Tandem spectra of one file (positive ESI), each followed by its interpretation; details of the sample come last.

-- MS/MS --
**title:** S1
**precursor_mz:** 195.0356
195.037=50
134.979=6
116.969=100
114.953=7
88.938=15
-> Likely inorganic or metal-containing ion. Retention 7.1 min.

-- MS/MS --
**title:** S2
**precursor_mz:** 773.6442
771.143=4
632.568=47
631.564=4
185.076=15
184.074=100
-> Tentatively the lipid SM 39:1;O2 (C44H89N2O6P, [M+H]+). This scan alone may not settle the call. Retention 7.5 min.

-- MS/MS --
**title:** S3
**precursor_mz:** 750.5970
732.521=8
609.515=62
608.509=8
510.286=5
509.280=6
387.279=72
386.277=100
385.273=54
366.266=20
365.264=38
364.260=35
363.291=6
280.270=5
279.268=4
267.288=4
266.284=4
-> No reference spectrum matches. Tentative formulas, best first: C41H85NO8P+ 0.60. The first would be C41H84NO8P as [M+H]+. Retention 6.6 min.

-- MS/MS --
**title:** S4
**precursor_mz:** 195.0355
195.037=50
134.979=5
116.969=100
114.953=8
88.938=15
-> Likely inorganic or metal-containing ion. Retention 7.5 min.

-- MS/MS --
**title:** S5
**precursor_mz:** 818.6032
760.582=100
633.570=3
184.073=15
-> Likely the lipid PC O-40:7 (C48H84NO7P, [M+H]+). Retention 6.6 min.

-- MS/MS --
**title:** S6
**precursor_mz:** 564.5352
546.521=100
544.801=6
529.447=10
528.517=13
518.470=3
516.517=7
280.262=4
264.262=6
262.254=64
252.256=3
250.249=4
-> Tentatively the lipid Cer 36:2;O2 (C36H69NO3, [M+H]+). Retention 7.1 min.

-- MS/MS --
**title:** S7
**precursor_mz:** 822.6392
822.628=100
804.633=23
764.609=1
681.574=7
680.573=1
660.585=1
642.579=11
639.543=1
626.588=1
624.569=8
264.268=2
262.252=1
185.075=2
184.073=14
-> Tentatively the lipid PC O-40:5 (C48H88NO7P, [M+H]+). This scan alone may not settle the call. Retention 7.0 min.

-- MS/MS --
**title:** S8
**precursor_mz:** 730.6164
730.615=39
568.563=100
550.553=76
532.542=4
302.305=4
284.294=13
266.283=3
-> Main product ions: 568.563 C36H74NO3+, 550.553 C36H72NO2+, 284.294 C18H38NO+. Likely the lipid HexCer 36:0;O2 (C42H83NO8, [M+H]+). Retention 7.0 min.

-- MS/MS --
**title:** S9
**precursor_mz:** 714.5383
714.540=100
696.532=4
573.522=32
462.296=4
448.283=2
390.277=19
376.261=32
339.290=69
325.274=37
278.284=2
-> Fragments: 696.532 C40H75NO6P+, 462.296 C23H45NO6P+, 376.261 C19H39NO4P+, 339.290 C21H39O3+, 325.274 C20H37O3+. Best ion formula, uncertain: C40H77NO7P+. Retention 6.9 min.

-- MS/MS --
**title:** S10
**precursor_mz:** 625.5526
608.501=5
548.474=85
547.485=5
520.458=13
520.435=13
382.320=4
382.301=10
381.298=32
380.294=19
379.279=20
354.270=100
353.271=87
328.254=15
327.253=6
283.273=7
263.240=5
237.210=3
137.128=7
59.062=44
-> Best ion formula, uncertain: C37H73N2O5+. This ion alone may not settle the call. Retention 7.5 min.

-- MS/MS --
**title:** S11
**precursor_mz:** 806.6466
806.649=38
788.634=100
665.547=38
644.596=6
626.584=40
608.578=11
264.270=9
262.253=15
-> Best ion formula, uncertain: C48H88NO8+. Retention 7.2 min.

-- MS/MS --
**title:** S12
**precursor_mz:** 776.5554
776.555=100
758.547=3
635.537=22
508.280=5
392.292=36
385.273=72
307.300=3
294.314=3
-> Tentatively the lipid PE O-40:7 (C45H78NO7P, [M+H]+). Retention 7.2 min.

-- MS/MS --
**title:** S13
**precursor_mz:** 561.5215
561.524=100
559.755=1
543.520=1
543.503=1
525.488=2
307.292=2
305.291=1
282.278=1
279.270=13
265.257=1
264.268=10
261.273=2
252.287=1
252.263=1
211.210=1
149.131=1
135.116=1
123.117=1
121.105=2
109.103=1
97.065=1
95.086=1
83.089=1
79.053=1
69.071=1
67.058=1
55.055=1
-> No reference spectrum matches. Formula: undetermined. Low-mass fragments fit 95.086 C7H11+, 69.071 C5H9+, 55.055 C4H7+. Retention 7.2 min.

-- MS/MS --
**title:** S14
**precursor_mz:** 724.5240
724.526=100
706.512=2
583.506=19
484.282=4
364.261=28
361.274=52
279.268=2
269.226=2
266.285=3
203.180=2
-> Assigned ions: 484.282 C25H43NO6P+, 361.274 C23H37O3+, 266.285 C18H36N+, 203.180 C15H23+. Tentatively the lipid PE O-36:5 (C41H74NO7P, [M+H]+). Retention 6.8 min.

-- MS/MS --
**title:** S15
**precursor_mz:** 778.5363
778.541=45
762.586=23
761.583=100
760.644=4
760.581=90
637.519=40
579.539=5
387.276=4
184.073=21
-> Assigned ions: 579.539 C37H71O4+, 184.073 C5H15NO4P+. Composition C44H77NO8P+; not identified further. Much of the strong signal is not assigned to this ion. Retention 6.7 min.

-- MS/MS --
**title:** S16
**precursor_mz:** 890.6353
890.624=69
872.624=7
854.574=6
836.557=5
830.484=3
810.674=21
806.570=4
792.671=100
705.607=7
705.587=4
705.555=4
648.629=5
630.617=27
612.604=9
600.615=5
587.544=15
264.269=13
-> Peaks explained: 792.671 C48H90NO7+, 630.617 C42H80NO2+, 264.269 C18H34N+. Tentatively the lipid SHexCer 42:2;O2 (C48H91NO11S, [M+H]+). Retention 7.0 min.

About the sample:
Organism or sample type: Mus musculus
Health: control
Genotype: db/m control
Method: positive ion mode
Material: Sciatic Nerve
Project: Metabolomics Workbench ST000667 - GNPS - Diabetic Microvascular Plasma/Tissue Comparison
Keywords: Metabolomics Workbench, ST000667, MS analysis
